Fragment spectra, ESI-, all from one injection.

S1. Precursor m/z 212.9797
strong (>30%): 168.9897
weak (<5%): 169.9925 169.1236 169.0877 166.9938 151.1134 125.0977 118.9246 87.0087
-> Tentatively PFBA, O=C(O)C(F)(F)C(F)(F)C(F)(F)F (C4HF7O2, [M-H]-). (p = 0.58). tR 844 s. Collision energy 28.
Peak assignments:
m/z 168.9897 C3F7- loss of CO2
Ranked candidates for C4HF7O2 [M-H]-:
PFBA, O=C(O)C(F)(F)C(F)(F)C(F)(F)F (0.58)
not listed (0.42)

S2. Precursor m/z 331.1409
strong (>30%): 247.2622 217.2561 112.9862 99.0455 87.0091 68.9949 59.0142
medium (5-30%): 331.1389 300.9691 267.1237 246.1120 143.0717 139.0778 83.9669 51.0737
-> Low-mass fragments fit 143.0717 C7H11O3-, 99.0455 C5H7O2-, 87.0091 C3H3O3-, 59.0142 C2H3O2-. No formula scored well. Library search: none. The spectrum may be mixed. tR 845 s. Collision energy 28.

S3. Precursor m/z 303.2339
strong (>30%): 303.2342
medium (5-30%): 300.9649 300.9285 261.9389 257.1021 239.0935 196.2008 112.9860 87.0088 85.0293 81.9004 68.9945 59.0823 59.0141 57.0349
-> The ion is C20H31O2-. This scan alone may not settle the call. The spectrum may be mixed. tR 852 s. Collision energy 28.

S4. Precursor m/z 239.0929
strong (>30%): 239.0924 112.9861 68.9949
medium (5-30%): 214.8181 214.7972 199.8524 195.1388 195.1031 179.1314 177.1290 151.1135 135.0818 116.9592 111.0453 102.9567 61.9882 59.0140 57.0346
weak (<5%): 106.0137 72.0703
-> The ion is C12H15O5-. This ion alone may not settle the call. Much of the strong signal is not assigned to this ion. The spectrum may be mixed. tR 857 s. Collision energy 28.

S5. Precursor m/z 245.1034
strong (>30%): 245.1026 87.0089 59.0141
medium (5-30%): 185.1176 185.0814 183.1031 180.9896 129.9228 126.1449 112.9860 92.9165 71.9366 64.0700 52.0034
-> The ion is C11H17O6-. This scan alone may not settle the call. (p = 0.97). tR 861 s. Collision energy 28.
Peak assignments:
m/z 59.0141 C2H3O2-
m/z 87.0089 C3H3O3-
m/z 183.1031 C10H15O3- loss of CH2O3
m/z 185.0814 C9H13O4- loss of C2H4O2
m/z 245.1026 C11H17O6- precursor

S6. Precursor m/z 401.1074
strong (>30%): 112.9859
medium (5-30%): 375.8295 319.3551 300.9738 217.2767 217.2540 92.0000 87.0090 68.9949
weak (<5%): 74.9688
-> Best ion formula, uncertain: C15H20F3O9-. This ion alone may not settle the call. (p = 0.82) The spectrum may be mixed. tR 862 s. Collision energy 28.
Peak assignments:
m/z 68.9949 CF3-
m/z 87.0090 C3H3O3-
m/z 112.9859 C2F3O2-

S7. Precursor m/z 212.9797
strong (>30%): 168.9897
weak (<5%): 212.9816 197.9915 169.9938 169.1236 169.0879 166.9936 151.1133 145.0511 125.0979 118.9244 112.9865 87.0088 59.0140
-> Tentatively PFBA, O=C(O)C(F)(F)C(F)(F)C(F)(F)F (C4HF7O2, [M-H]-). (p = 0.58). tR 867 s. Collision energy 28.
Peak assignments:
m/z 168.9897 C3F7- loss of CO2
m/z 212.9816 C4F7O2- precursor
Ranked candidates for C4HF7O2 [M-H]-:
PFBA, O=C(O)C(F)(F)C(F)(F)C(F)(F)F (0.58)
not listed (0.42)

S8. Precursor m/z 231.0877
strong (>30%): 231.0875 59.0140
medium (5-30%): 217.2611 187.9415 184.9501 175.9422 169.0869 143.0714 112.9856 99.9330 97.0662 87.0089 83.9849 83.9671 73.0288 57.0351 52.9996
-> Best ion formula, uncertain: C10H15O6-. This scan alone may not settle the call. (p = 0.89). tR 867 s. Collision energy 28.
Peak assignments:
m/z 57.0351 C3H5O-
m/z 59.0140 C2H3O2-
m/z 73.0288 C3H5O2-
m/z 83.9849 C3O3-•
m/z 87.0089 C3H3O3-
m/z 97.0662 C6H9O-
m/z 143.0714 C7H11O3- loss of C3H4O3
m/z 169.0869 C9H13O3- loss of CH2O3
m/z 231.0875 C10H15O6- precursor

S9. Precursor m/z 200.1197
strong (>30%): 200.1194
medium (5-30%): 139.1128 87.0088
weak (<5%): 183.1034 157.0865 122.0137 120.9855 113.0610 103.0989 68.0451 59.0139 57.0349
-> Low-mass fragments fit 139.1128 C9H15O-. No formula scored well. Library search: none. tR 868 s. Collision energy 28.

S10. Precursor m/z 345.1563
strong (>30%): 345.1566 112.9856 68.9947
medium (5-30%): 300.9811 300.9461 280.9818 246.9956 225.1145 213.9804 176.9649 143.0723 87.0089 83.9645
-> Best ion formula, uncertain: C16H25O8-. This scan alone may not settle the call. Much of the strong signal is not assigned to this ion. tR 869 s. Collision energy 28.

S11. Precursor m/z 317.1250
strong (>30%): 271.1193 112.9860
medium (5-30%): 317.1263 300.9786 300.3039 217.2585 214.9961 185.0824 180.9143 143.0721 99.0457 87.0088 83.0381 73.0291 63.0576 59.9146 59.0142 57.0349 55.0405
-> The ion is C14H21O8-. This scan alone may not settle the call. The spectrum may be mixed. tR 869 s. Collision energy 28.

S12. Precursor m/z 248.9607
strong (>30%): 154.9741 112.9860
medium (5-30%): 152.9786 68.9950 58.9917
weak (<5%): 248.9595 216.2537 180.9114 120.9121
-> Likely inorganic or metal-containing ion. (p = 0.80). tR 870 s. Collision energy 28.

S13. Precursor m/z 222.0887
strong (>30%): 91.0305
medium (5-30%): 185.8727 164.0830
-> Likely formula C10H13N3O3 ([M-H]-, ion C10H12N3O3-). (p = 0.72). tR 872 s. Collision energy 28.
Peak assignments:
m/z 91.0305 C5H3N2-
m/z 164.0830 C8H10N3O- loss of C2H2O2

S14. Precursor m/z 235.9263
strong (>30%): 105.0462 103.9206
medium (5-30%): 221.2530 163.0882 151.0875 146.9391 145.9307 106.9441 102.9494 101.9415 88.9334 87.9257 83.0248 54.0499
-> Likely inorganic or metal-containing ion. (p = 0.80) The spectrum may be mixed. tR 875 s. Collision energy 28.

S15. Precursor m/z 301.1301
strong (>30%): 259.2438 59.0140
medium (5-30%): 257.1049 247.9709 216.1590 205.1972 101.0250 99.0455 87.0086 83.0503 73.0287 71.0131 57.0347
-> Best ion formula, uncertain: C14H21O7-. This ion alone may not settle the call. The spectrum may be mixed. tR 879 s. Collision energy 28.

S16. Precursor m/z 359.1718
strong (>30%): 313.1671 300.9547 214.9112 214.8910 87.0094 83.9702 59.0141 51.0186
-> Best ion formula, uncertain: C17H27O8-. Much of the strong signal is not assigned to this ion. tR 880 s. Collision energy 28.

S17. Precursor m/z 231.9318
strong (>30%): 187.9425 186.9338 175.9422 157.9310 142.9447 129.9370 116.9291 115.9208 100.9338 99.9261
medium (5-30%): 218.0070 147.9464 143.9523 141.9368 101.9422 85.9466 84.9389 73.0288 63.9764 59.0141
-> Likely inorganic or metal-containing ion. (p = 0.80). tR 881 s. Collision energy 28.

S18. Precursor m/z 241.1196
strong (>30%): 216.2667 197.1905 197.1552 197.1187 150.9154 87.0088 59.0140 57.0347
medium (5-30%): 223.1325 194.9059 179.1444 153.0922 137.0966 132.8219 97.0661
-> Low-mass fragments fit 97.0661 C6H9O-, 87.0088 C3H3O3-, 59.0140 C2H3O2-, 57.0347 C3H5O-. No formula scored well. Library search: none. The spectrum may be mixed. tR 883 s. Collision energy 28.

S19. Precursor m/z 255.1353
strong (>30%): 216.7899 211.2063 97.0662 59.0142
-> Best ion formula, uncertain: C12H19N2O4-. This scan alone may not settle the call. The spectrum may be mixed. tR 883 s. Collision energy 28.

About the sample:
Organism or sample type: Mus musculus
MS platform: Thermo Q Exactive HF hybrid Orbitrap
This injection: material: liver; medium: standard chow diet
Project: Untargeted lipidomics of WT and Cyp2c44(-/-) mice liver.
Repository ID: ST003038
